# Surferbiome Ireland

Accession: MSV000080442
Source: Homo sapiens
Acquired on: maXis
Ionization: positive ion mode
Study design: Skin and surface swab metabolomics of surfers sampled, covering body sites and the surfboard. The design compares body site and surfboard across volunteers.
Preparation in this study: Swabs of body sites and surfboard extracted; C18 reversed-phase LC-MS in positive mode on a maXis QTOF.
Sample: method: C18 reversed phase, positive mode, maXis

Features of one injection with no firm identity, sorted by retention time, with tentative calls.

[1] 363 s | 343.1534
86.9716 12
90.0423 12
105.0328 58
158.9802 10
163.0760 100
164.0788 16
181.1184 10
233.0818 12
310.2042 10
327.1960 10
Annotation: Likely Di(propylene glycol) dibenzoate, CC(COCC(C)OC(=O)c1ccccc1)OC(=O)c1ccccc1 or a close isomer (C20H22O5, [M+H]+). Confidence 0.74.
Possible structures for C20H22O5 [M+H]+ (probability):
- Di(propylene glycol) dibenzoate, CC(COCC(C)OC(=O)c1ccccc1)OC(=O)c1ccccc1 (43%)
- 2-(2-benzoyloxypropoxy)propyl benzoate, CC(COC(=O)c1ccccc1)OCC(C)OC(=O)c1ccccc1 (22%)
- 3-(3-benzoyloxypropoxy)propyl benzoate, O=C(OCCCOCCCOC(=O)c1ccccc1)c1ccccc1 (9%)
- none of these (26%)
Fragment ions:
- 233.0818 C13H13O4+
- 163.0760 C10H11O2+
- 105.0328 C7H5O+

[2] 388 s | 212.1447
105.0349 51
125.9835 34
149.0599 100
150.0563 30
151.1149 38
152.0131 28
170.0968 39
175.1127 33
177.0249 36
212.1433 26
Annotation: Precursor loses C3H6 to 170.0968. Fragments with one fitting formula: 170.0968 C12H12N+.

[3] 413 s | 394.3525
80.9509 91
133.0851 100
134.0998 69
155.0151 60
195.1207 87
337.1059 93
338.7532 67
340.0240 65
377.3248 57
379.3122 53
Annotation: Tentative composition C21H48NO5+. Much of the strong signal is not assigned to this ion.

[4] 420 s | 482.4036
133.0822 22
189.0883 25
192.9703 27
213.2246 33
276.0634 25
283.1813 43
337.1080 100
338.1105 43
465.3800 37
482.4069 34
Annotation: Tentative composition C25H56NO7+. The call may need more than this one scan. Much of the strong signal is not assigned to this ion.

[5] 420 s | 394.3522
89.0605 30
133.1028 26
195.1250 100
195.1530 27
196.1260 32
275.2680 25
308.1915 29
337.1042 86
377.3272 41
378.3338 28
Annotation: Tentative composition C21H48NO5+. Much of the strong signal is not assigned to this ion.

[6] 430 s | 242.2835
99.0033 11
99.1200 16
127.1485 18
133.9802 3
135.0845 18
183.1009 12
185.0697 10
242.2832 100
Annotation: Tentative composition C16H36N+. This scan alone may not settle the call.

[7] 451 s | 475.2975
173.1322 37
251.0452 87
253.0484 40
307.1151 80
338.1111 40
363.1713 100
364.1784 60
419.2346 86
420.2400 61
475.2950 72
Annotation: Tentative composition C28H44O4P+.

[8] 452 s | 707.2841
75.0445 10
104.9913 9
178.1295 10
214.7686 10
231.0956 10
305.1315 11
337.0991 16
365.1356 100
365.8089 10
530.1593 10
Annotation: [2M+Na]+ of C20H22O5; a weak lead is Di(propylene glycol) dibenzoate, CC(COCC(C)OC(=O)c1ccccc1)OC(=O)c1ccccc1 or something close to it. This ion alone may not settle the call. Confidence 0.54.
Fragment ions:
- 530.1593 C30H26O9+•
- 365.1356 C20H22NaO5+
- 75.0445 C3H7O2+

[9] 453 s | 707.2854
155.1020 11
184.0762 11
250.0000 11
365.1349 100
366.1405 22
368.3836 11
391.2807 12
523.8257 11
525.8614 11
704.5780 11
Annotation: Tentative composition C40H44NaO10+. This ion alone may not settle the call.

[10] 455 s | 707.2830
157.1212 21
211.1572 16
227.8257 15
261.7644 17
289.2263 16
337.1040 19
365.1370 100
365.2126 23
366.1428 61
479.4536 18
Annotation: Tentative composition C40H44NaO10+. This ion alone may not settle the call.

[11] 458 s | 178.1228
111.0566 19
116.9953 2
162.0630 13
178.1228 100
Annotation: Tentative composition C11H16NO+.

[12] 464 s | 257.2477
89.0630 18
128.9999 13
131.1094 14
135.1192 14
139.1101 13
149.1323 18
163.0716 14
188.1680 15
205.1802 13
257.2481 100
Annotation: Tentative composition C16H33O2+. Much of the strong signal is not assigned to this ion.

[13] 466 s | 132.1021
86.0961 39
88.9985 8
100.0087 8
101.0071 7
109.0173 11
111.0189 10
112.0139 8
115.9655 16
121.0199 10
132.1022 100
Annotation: The ion is C6H14NO2+. This scan alone may not settle the call.

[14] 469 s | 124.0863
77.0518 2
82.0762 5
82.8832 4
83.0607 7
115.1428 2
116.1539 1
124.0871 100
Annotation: Tentative composition C6H10N3+. This scan alone may not settle the call.

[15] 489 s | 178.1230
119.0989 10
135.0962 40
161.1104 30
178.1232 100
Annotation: Tentative composition C11H16NO+.

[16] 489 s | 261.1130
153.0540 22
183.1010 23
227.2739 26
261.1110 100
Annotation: Likely formula C15H16O4 ([M+H]+, ion C15H17O4+).

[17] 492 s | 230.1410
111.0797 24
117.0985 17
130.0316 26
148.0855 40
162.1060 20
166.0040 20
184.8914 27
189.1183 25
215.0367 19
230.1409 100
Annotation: Tentative composition C12H16N5+. The call may need more than this one scan.

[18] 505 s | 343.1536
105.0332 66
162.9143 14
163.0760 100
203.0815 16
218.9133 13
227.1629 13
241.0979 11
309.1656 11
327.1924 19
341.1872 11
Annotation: Likely Di(propylene glycol) dibenzoate, CC(COCC(C)OC(=O)c1ccccc1)OC(=O)c1ccccc1 or a close isomer (C20H22O5, [M+H]+). Confidence 0.74.
Possible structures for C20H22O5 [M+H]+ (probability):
- Di(propylene glycol) dibenzoate, CC(COCC(C)OC(=O)c1ccccc1)OC(=O)c1ccccc1 (43%)
- 2-(2-benzoyloxypropoxy)propyl benzoate, CC(COC(=O)c1ccccc1)OCC(C)OC(=O)c1ccccc1 (18%)
- 3-(3-benzoyloxypropoxy)propyl benzoate, O=C(OCCCOCCCOC(=O)c1ccccc1)c1ccccc1 (8%)
- none of these (31%)
Fragment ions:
- 163.0760 C10H11O2+
- 105.0332 C7H5O+

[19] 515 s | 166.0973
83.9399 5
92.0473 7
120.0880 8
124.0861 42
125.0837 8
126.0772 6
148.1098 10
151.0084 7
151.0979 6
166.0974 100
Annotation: The ion is C8H12N3O+. This scan alone may not settle the call.

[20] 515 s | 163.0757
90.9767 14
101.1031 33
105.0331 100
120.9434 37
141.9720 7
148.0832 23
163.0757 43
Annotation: Likely formula C10H10O2 ([M+H]+, ion C10H11O2+).

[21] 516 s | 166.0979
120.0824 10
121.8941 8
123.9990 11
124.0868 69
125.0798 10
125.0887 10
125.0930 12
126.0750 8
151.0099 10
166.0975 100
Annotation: The ion is C8H12N3O+. This scan alone may not settle the call.

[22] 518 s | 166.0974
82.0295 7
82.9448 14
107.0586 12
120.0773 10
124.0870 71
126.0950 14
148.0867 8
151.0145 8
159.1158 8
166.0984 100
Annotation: Likely formula C8H11N3O ([M+H]+, ion C8H12N3O+). This scan alone may not settle the call. Confidence 0.81.
Possible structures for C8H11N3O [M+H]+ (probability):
- N-(2,5-dimethylpyrimidin-4-yl)acetamide, CC(=O)Nc1nc(C)ncc1C (in silico) (7%)
- CC(=O)Nc1cnc(C)nc1C (in silico) (3%)
- CC(=O)Nc1nc(C)cnc1C (in silico) (3%)
- none of these (87%)
Fragment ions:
- 166.0984 C8H12N3O+ precursor
- 148.0867 C8H10N3+
- 124.0870 C6H10N3+
- 82.0295 C4H4NO+

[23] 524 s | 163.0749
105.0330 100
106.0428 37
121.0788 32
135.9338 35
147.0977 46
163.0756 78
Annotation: The ion is C10H11O2+. This scan alone may not settle the call.

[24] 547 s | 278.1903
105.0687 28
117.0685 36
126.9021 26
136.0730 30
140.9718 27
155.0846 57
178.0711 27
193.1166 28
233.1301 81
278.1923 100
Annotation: The ion is C20H24N+. Much of the strong signal is not assigned to this ion.

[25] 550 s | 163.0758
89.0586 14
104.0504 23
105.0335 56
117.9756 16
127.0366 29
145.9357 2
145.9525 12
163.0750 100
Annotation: Likely formula C10H10O2 ([M+H]+, ion C10H11O2+).

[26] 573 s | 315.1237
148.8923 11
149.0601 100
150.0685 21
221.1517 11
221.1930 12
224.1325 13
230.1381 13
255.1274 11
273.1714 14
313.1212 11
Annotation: Likely formula C18H18O5 ([M+H]+, ion C18H19O5+).

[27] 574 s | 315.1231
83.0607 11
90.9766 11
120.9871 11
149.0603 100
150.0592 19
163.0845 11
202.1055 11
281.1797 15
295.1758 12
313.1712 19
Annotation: Tentative composition C18H19O5+. Much of the strong signal is not assigned to this ion.

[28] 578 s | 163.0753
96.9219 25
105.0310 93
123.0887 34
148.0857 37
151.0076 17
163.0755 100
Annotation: Tentative composition C10H11O2+. This scan alone may not settle the call.

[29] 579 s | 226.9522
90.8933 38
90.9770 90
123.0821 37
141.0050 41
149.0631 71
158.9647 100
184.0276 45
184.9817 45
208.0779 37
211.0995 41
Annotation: Reads as inorganic or metal-containing ion. This scan alone may not settle the call. Confidence 0.76.

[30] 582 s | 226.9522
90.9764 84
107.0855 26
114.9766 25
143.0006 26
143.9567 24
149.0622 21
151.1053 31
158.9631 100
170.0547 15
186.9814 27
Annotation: Reads as inorganic or metal-containing ion. This scan alone may not settle the call. Confidence 0.74.

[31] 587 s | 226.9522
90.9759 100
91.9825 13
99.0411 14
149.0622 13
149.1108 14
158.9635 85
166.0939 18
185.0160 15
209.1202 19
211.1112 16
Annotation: Likely salt cluster ion: C3HO4F3Na3+. This scan alone may not settle the call. Confidence 0.95.

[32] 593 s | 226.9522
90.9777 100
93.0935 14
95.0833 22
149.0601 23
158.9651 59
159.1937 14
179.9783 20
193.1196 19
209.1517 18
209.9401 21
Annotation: Likely salt cluster ion: C3HO4F3Na3+. This scan alone may not settle the call. Confidence 0.95.

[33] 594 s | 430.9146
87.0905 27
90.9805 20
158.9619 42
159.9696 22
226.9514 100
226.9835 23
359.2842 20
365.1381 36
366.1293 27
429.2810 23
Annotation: Reads as inorganic or metal-containing ion. This scan alone may not settle the call. Confidence 0.51.
